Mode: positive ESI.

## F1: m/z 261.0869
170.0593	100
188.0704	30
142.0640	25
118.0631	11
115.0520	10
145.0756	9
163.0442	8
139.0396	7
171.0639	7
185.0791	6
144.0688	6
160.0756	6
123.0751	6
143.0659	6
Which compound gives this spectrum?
[M+H]+ of C13H12N2O4; best candidate, uncertain: O=C(O)C1Cc2c([nH]c3ccccc23)C(C(=O)O)N1. RT 3.9 min.
Peak assignments: 139.0396 C7H7O3+ (C6H6N2O lost); 145.0756 C9H9N2+ (C4H4O4 lost); 160.0756 C10H10NO+ (C3H3NO3 lost); 170.0593 C11H8NO+ (C2H5NO3 lost); 188.0704 C11H10NO2+ (C2H3NO2 lost)
Possible structures for C13H12N2O4 [M+H]+ (probability): 0.53 O=C(O)C1Cc2c([nH]c3ccccc23)C(C(=O)O)N1; 0.47 other

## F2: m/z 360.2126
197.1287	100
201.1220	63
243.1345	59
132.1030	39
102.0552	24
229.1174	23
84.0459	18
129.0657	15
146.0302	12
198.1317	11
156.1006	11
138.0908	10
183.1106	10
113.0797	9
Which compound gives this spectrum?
Likely formula C16H29N3O6 ([M+H]+, ion C16H30N3O6+). A better scan would help confirm this. RT 4.4 min.
Peak assignments: 102.0552 C4H8NO2+; 129.0657 C5H9N2O2+; 138.0908 C8H12NO+; 197.1287 C10H17N2O2+ (C6H13NO4 lost); 229.1174 C10H17N2O4+ (C6H13NO2 lost); 243.1345 C11H19N2O4+ (C5H11NO2 lost)
Possible structures for C16H29N3O6 [M+H]+ (probability): 0.07 Glu-Val-Leu, CC(C)CC(NC(=O)C(NC(=O)C(N)CCC(=O)O)C(C)C)C(=O)O; 0.03 Val-Glu-Leu, CC(C)CC(NC(=O)C(CCC(=O)O)NC(=O)C(N)C(C)C)C(=O)O; 0.90 other

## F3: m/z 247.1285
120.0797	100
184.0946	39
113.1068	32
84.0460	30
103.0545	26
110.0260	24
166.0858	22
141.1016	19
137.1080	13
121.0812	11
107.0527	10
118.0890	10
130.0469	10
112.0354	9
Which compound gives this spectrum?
Best ion formula, uncertain: C10H19N2O5+. Likely class: Carboxylic acids and derivatives. RT 1.2 min.
Peak assignments: 103.0545 C8H7+ (C2H12N2O5 lost); 113.1068 C6H13N2+ (C4H6O5 lost); 120.0797 C8H10N+ (C2H9NO5 lost); 137.1080 C8H13N2+ (C2H6O5 lost); 141.1016 C7H13N2O+ (C3H6O4 lost); 166.0858 C9H12NO2+ (CH7NO3 lost)
Possible structures for C10H18N2O5 [M+H]+ (probability): 0.42 gamma-glutamylvaline, CC(C)C(NC(=O)CCC(N)C(=O)O)C(=O)O; 0.06 2-amino-5-[[(1S)-1-carboxybutyl]amino]-5-oxopentanoic acid, CCCC(NC(=O)CCC(N)C(=O)O)C(=O)O; 0.52 other

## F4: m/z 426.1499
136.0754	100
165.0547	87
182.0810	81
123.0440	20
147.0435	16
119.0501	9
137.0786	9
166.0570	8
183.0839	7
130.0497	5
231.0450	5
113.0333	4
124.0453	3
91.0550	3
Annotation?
Small ions: 130.0497 C5H8NO3+, 123.0440 C7H7O2+. No formula scored well. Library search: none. RT 0.7 min.

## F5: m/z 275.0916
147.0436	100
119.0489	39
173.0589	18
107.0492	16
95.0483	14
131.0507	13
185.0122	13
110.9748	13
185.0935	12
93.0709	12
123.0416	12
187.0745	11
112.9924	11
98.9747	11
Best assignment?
Likely formula C15H14O5 ([M+H]+, ion C15H15O5+). A better scan would help confirm this. RT 4.6 min.
Peak assignments: 95.0483 C6H7O+ (C9H8O4 lost); 107.0492 C7H7O+ (C8H8O4 lost); 119.0489 C8H7O+ (C7H8O4 lost); 147.0436 C9H7O2+ (C6H8O3 lost); 173.0589 C11H9O2+ (C4H6O3 lost); 187.0745 C12H11O2+ (C3H4O3 lost)

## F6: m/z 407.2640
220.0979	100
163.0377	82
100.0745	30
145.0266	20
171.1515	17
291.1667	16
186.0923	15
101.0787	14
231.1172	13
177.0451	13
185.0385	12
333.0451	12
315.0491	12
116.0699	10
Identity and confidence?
Likely formula C21H34N4O4 ([M+H]+, ion C21H35N4O4+). A better scan would help confirm this. RT 3.4 min.
Peak assignments: 116.0699 C5H10NO2+; 163.0377 C7H5N3O2+•; 231.1172 C18H15+ (C3H20N4O4 lost)

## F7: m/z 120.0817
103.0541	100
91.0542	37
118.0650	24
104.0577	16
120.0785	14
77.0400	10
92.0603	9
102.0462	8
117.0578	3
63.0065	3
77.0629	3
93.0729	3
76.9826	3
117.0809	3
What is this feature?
Mass differences fit NH3 to 103.0541. Small ions: 118.0650 C8H8N+, 103.0541 C8H7+, 91.0542 C7H7+. Commonly read as 91.0542 (benzyl or tropylium), though other structures fit. No formula scored well. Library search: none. RT 1.1 min.

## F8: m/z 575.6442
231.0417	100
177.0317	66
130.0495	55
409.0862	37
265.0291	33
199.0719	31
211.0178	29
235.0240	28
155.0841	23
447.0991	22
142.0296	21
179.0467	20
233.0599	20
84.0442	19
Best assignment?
Small ions: 130.0495 C5H8NO3+, 84.0442 C4H6NO+. Commonly read as 84.0442 (glutamate or glutamine fragment), though other structures fit. No formula scored well. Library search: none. RT 3.4 min.

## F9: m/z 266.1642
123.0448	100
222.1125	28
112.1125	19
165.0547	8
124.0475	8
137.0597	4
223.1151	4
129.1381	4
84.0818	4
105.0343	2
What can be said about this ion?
Small ions: 112.1125 C7H14N+. No formula scored well. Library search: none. RT 4.0 min.

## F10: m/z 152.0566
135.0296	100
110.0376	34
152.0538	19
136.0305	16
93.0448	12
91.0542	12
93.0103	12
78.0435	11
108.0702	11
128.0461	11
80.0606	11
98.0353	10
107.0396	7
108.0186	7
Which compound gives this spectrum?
Composition C5H6N5O+; not identified further. RT 1.1 min.

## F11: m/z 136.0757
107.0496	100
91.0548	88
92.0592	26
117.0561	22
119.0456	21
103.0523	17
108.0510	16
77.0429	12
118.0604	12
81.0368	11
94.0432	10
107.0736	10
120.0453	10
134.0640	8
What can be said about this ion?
Composition C8H10NO+; not identified further. A better scan would help confirm this. RT 0.6 min.
Peak assignments: 91.0548 C7H7+ (CH3NO lost); 107.0496 C7H7O+ (CH3N lost); 107.0736 C7H9N+•; 120.0453 C7H6NO+ (CH4 lost)

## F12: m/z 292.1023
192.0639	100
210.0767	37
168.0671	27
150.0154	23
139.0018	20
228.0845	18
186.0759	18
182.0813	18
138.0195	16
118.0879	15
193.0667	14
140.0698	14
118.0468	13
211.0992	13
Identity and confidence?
Best ion formula, uncertain: C11H18NO8+. RT 3.3 min.

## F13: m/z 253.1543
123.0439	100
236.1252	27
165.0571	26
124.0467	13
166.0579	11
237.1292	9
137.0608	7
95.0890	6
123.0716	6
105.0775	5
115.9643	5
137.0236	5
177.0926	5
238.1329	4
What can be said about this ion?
Best ion formula, uncertain: C13H21N2O3+. A better scan would help confirm this. RT 1.4 min.
Peak assignments: 123.0439 C7H7O2+ (C6H14N2O lost); 137.0236 C7H5O3+ (C6H16N2 lost)

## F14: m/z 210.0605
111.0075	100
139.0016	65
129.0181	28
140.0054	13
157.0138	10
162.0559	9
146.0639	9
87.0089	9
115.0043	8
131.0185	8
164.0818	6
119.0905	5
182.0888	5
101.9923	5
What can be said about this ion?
[M+NH4]+ of C6H8O7, probably Citric acid, O=C(O)CC(O)(CC(=O)O)C(=O)O. Likely class: Carboxylic acids and derivatives. A better scan would help confirm this. RT 0.4 min.
Peak assignments: 111.0075 C5H3O3+ (CH9NO4 lost); 129.0181 C5H5O4+ (CH7NO3 lost); 157.0138 C6H5O5+ (2 H2O + NH3 lost)
Possible structures for C6H8O7 [M+NH4]+ (probability): 0.72 Citric acid, O=C(O)CC(O)(CC(=O)O)C(=O)O; 0.04 2-(dioxiran-3-ylmethyl)-2-hydroxybutanedioic acid, O=C(O)CC(O)(CC1OO1)C(=O)O; 0.03 2-[(3R)-3,5,5-trihydroxy-2-oxooxolan-3-yl]acetic acid, O=C(O)CC1(O)CC(O)(O)OC1=O; 0.03 2-(1-hydroperoxyethenyl)-2-hydroxybutanedioic acid, C=C(OO)C(O)(CC(=O)O)C(=O)O; 0.18 other

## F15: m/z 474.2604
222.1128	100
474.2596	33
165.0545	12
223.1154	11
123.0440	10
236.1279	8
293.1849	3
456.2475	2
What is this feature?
[M+H]+ of C25H35N3O6, probably Di-dihydrocaffeoyl spermidine, O=C(CCc1ccc(O)c(O)c1)NCCCCNCCCNC(=O)CCc1ccc(O)c(O)c1. Likely class: Phenols. RT 4.4 min.
Peak assignments: 123.0440 C7H7O2+; 165.0545 C9H9O3+; 222.1128 C12H16NO3+; 236.1279 C13H18NO3+; 474.2596 C25H36N3O6+ precursor
Possible structures for C25H35N3O6 [M+H]+ (probability): 0.81 Di-dihydrocaffeoyl spermidine, O=C(CCc1ccc(O)c(O)c1)NCCCCNCCCNC(=O)CCc1ccc(O)c(O)c1; 0.06 NCCCCN(CCCNC(=O)CCc1ccc(O)c(O)c1)C(=O)CCc1ccc(O)c(O)c1; 0.03 NCCCNCCCCN(C(=O)CCc1ccc(O)c(O)c1)C(=O)CCc1ccc(O)c(O)c1; 0.03 NCCCN(CCCCNC(=O)CCc1ccc(O)c(O)c1)C(=O)CCc1ccc(O)c(O)c1; 0.07 other

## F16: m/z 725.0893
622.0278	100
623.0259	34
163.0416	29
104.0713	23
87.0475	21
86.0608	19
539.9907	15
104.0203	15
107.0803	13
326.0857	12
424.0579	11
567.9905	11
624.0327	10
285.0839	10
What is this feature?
Small ions: 104.0713 C4H10NO2+, 86.0608 C4H8NO+. No formula scored well. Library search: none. RT 1.7 min.

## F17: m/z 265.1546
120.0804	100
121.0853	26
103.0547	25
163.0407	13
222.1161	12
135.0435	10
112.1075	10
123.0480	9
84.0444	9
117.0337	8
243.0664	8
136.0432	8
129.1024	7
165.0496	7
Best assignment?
Likely formula C14H20N2O3 ([M+H]+, ion C14H21N2O3+). Likely class: Carboxylic acids and derivatives. RT 3.9 min.
Peak assignments: 84.0444 C4H6NO+ (C10H15NO2 lost); 103.0547 C8H7+ (C6H14N2O3 lost); 117.0337 C8H5O+ (C6H16N2O2 lost); 120.0804 C8H10N+ (C6H11NO3 lost); 129.1024 C6H13N2O+ (C8H8O2 lost); 135.0435 C8H7O2+ (C6H14N2O lost)
Possible structures for C14H20N2O3 [M+H]+ (probability): 0.22 Phenylalanylvaline, CC(C)C(NC(=O)C(N)Cc1ccccc1)C(=O)O; 0.78 other

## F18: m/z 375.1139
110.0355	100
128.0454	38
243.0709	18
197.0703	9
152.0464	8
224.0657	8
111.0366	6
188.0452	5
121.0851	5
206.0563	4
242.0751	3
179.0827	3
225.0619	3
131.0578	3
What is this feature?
[M+H]+ of C13H18N4O9; best candidate, uncertain: Nc1c(C(=O)NC(CC(=O)O)C(=O)O)ncn1C1OC(CO)C(O)C1O. RT 1.3 min.
Peak assignments: 110.0355 C4H4N3O+; 121.0851 C5H13O3+; 128.0454 C4H6N3O2+; 188.0452 C9H6N3O2+ (C4H13NO7 lost); 197.0703 C12H9N2O+ (CH10N2O8 lost); 206.0563 C9H8N3O3+ (C4H11NO6 lost); 224.0657 C9H10N3O4+ (C4H9NO5 lost)
Possible structures for C13H18N4O9 [M+H]+ (probability): 0.56 Nc1c(C(=O)NC(CC(=O)O)C(=O)O)ncn1C1OC(CO)C(O)C1O; 0.44 other

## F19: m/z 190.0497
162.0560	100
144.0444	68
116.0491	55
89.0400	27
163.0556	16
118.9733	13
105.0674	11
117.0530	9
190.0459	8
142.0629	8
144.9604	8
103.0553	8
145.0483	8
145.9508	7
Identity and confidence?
Composition C10H8NO3+; not identified further. A better scan would help confirm this. RT 3.9 min.

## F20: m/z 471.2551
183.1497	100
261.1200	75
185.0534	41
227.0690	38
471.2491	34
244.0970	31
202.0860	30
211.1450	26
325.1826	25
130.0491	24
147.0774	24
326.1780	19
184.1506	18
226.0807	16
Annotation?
Small ions: 130.0491 C5H8NO3+. No formula scored well. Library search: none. RT 1.4 min.

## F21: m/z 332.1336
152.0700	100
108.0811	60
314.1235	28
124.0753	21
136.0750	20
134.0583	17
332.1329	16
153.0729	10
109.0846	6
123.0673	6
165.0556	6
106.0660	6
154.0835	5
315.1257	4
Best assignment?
Tentatively Pyridoxine + O-Hex, Cc1ncc(COC2OC(CO)C(O)C(O)C2O)c(CO)c1O or a related isomer (C14H21NO8, [M+H]+). Likely class: Pyridines and derivatives. RT 0.6 min.
Peak assignments: 108.0811 C7H10N+; 124.0753 C7H10NO+; 136.0750 C8H10NO+ (C6H12O7 lost); 152.0700 C8H10NO2+ (C6H12O6 lost); 314.1235 C14H20NO7+ (H2O lost); 332.1329 C14H22NO8+ precursor
Possible structures for C14H21NO8 [M+H]+ (probability): 0.24 Pyridoxine + O-Hex, Cc1ncc(COC2OC(CO)C(O)C(O)C2O)c(CO)c1O; 0.06 Cc1ncc(COCC2OC(O)C(O)C(O)C2O)c(CO)c1O; 0.04 Cc1ncc(COC2(CO)OC(CO)C(O)C2O)c(CO)c1O; 0.66 other

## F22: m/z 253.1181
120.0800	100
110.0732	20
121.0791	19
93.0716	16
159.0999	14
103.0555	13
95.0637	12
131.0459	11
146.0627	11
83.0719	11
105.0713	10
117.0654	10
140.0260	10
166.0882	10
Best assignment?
Likely formula C12H16N2O4 ([M+H]+, ion C12H17N2O4+). Likely class: Carboxylic acids and derivatives. RT 2.3 min.
Peak assignments: 117.0654 C4H9N2O2+ (C8H8O2 lost); 120.0800 C8H10N+ (C4H7NO4 lost); 131.0459 C4H7N2O3+ (C8H10O lost)

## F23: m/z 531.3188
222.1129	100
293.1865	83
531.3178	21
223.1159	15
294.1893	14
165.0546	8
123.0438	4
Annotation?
[M+H]+ of C28H42N4O6, probably Kukoamine A, O=C(CCc1ccc(O)c(O)c1)NCCCNCCCCNCCCNC(=O)CCc1ccc(O)c(O)c1. Likely class: Phenols. RT 4.0 min.
Peak assignments: 165.0546 C9H9O3+; 222.1129 C12H16NO3+; 293.1865 C16H25N2O3+; 531.3178 C28H43N4O6+ precursor
Possible structures for C28H42N4O6 [M+H]+ (probability): 0.80 Kukoamine A, O=C(CCc1ccc(O)c(O)c1)NCCCNCCCCNCCCNC(=O)CCc1ccc(O)c(O)c1; 0.14 Kukoamine B, NCCCN(CCCCNCCCNC(=O)CCc1ccc(O)c(O)c1)C(=O)CCc1ccc(O)c(O)c1; 0.06 other

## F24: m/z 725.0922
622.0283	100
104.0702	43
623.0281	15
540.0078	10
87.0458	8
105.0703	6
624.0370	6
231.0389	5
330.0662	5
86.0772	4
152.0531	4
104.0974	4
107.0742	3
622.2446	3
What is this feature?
Small ions: 105.0703 C8H9+, 104.0702 C4H10NO2+. No formula scored well. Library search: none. RT 0.8 min.

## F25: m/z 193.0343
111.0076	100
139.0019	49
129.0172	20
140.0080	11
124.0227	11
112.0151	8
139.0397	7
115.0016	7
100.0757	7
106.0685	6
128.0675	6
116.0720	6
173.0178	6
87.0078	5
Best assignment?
[M+H]+ of C6H8O7, probably Citric acid, O=C(O)CC(O)(CC(=O)O)C(=O)O. Likely class: Carboxylic acids and derivatives. A better scan would help confirm this. RT 0.4 min.
Peak assignments: 87.0078 C3H3O3+ (C3H6O4 lost); 111.0076 C5H3O3+ (CH6O4 lost); 115.0016 C4H3O4+ (C2H6O3 lost); 129.0172 C5H5O4+ (CH2O2 + H2O lost)
Possible structures for C6H8O7 [M+H]+ (probability): 0.81 Citric acid, O=C(O)CC(O)(CC(=O)O)C(=O)O; 0.19 other

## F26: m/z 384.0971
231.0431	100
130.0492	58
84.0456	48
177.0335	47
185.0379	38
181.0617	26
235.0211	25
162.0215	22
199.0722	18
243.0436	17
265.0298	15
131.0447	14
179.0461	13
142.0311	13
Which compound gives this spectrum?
Small ions: 130.0492 C5H8NO3+. No formula scored well. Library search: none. RT 3.4 min.

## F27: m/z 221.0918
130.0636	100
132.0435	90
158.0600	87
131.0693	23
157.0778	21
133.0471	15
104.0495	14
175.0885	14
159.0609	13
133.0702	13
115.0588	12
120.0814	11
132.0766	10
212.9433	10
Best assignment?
Composition C11H13N2O3+; not identified further. A better scan would help confirm this. RT 1.5 min.

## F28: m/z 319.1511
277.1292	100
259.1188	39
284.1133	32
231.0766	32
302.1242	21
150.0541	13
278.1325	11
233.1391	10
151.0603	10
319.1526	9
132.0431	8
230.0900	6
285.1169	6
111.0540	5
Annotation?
Likely formula C14H18N6O3 ([M+H]+, ion C14H19N6O3+). RT 4.2 min.
Peak assignments: 150.0541 C8H8NO2+ (C6H11N5O lost); 231.0766 C12H11N2O3+ (C2H8N4 lost); 233.1391 C12H17N4O+ (C2H2N2O2 lost); 259.1188 C13H15N4O2+ (CH4N2O lost); 277.1292 C13H17N4O3+ (CH2N2 lost); 284.1133 C14H14N5O2+ (H2O + NH3 lost); 302.1242 C14H16N5O3+ (NH3 lost); 319.1526 C14H19N6O3+ precursor

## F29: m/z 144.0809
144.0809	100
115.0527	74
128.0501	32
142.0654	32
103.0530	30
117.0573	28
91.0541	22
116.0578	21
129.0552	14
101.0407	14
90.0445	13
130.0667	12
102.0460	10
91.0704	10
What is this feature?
Composition C10H10N+; not identified further. A better scan would help confirm this. RT 3.9 min.

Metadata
Species: Solanum tuberosum
Acquired on: maXis Impact
Flesh color: Purple
Material: potato tuber
Treatment: raw (unprocessed)
Method: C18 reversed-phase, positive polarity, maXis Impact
Strain: All Blue
Dataset: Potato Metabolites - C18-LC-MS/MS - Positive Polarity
